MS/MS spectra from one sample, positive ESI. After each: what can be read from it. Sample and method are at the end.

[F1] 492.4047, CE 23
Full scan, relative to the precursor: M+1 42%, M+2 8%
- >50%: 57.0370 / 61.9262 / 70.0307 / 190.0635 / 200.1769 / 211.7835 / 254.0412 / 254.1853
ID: Ion formula probably C30H54NO4+. This scan alone may not settle the call. Some main peaks are unassigned, so the spectrum may be mixed. Retention 6.7 min.

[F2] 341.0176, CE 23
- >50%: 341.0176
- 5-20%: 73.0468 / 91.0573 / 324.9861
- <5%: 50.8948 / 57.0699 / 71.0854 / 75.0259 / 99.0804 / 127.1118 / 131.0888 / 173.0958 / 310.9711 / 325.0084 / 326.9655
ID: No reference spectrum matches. No confident formula. Retention 6.7 min.

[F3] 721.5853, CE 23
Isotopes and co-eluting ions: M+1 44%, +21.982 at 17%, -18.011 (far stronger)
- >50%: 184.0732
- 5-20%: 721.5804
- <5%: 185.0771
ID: Ion C39H82N2O7P+, likely [M+H]+ of C39H81N2O7P; structure open. Retention 6.7 min.
Peaks:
184.0732 = C5H15NO4P+
721.5804 = precursor

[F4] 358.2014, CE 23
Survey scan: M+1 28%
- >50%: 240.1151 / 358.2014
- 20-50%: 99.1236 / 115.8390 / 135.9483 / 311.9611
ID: Ion formula probably C21H28NO4+. Retention 6.6 min.

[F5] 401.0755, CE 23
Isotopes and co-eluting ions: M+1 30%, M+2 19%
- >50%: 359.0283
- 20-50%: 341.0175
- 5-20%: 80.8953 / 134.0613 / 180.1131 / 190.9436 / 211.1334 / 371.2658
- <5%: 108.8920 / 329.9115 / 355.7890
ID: Likely siloxane background ion. Retention 6.7 min.

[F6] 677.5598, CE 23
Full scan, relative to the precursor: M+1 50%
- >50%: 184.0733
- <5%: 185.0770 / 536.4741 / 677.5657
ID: Likely the lipid SM 32:0;O2 (C37H77N2O6P, [M+H]+). Retention 6.7 min.
Peaks:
184.0733 = C5H15NO4P+
677.5657 = precursor

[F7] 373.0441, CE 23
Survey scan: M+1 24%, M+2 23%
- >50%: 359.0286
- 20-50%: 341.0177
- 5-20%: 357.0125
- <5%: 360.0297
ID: Likely siloxane background ion. Retention 6.7 min.

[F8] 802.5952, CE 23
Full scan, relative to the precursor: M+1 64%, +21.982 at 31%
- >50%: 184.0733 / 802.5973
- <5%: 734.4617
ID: Likely the lipid PC 36:2;O (C44H84NO9P, [M+H]+). Retention 6.6 min.
Peaks:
184.0733 = C5H15NO4P+
802.5973 = precursor

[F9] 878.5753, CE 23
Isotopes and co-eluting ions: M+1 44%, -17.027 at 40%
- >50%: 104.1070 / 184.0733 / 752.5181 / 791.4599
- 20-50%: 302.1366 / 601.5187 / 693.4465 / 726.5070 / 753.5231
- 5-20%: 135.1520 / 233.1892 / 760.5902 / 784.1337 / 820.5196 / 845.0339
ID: Ion formula probably C45H85NO13P+. This ion alone may not settle the call. Retention 6.6 min.
Peaks:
184.0733 = C5H15NO4P+
233.1892 = C16H25O+
302.1366 = C10H25NO7P+
601.5187 = C39H69O4+
726.5070 = C40H73NO8P+

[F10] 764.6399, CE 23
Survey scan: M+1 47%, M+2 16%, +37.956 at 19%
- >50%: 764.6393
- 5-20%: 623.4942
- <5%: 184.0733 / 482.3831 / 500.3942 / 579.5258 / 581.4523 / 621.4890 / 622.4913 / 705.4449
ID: Ion formula probably C46H86NO7+. This spectrum alone may not be enough to confirm it. Retention 6.7 min.

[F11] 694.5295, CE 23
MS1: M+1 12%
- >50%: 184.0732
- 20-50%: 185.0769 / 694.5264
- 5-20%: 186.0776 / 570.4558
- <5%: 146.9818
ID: [M+H]+ of PC 29:0, C37H74NO8P. The selected precursor is its M+2 isotope peak. Retention 6.6 min.

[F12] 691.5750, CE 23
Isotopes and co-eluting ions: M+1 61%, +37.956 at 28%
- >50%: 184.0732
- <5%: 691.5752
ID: Ion C38H80N2O6P+, likely [M+H]+ of C38H79N2O6P; structure open. Likely class: Sphingolipids. This scan alone may not settle the call. Retention 6.7 min.
Peaks:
184.0732 = C5H15NO4P+
691.5752 = precursor

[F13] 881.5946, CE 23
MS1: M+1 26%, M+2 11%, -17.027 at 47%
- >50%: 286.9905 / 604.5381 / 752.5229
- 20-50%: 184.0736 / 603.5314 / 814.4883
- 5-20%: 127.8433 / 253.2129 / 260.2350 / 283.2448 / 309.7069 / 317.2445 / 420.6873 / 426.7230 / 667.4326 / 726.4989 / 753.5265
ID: Ion formula probably C45H87NO13P+. The selected precursor is its M+1 isotope peak. Retention 6.7 min.

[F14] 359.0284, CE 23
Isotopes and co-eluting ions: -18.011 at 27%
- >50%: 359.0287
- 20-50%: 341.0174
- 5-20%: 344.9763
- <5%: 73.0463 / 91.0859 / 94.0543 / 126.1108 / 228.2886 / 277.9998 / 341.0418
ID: Likely siloxane background ion. Retention 6.7 min.

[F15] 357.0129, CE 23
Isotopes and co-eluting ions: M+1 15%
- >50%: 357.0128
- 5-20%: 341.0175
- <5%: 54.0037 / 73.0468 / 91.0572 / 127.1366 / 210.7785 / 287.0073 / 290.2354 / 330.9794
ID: Likely siloxane background ion. Retention 6.7 min.

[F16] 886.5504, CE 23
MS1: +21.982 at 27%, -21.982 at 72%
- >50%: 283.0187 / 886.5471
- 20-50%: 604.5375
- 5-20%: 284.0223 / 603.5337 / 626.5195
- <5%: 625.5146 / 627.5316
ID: Likely the lipid PI 36:2 (C45H83O13P, [M+Na]+). The selected precursor is its M+1 isotope peak. Retention 6.7 min.

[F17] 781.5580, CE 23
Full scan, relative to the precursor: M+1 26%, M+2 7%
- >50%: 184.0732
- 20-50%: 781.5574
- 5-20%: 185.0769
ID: Tentatively the lipid PC 36:5 (C44H78NO8P, [M+H]+). The selected precursor is its M+1 isotope peak. Retention 6.8 min.

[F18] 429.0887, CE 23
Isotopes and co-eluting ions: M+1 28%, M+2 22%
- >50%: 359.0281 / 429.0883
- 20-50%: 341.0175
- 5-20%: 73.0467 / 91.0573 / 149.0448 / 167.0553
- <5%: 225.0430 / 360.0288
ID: Likely siloxane background ion. Retention 6.7 min.

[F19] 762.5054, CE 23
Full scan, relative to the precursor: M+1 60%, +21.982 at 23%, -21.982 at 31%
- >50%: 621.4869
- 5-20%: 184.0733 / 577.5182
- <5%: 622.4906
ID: Ion formula probably C43H73NO8P+. Retention 6.7 min.
Peaks:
184.0733 = C5H15NO4P+
577.5182 = C37H69O4+
621.4869 = C41H65O4+

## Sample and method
Species: Homo sapiens
Mass spectrometer: Thermo Orbitrap Exploris 240
Material: cultured fibroblast cells
Time: 48 hours post infection
Strain: HFF-hTERT fibroblasts
Treatment: mock infection
Sample: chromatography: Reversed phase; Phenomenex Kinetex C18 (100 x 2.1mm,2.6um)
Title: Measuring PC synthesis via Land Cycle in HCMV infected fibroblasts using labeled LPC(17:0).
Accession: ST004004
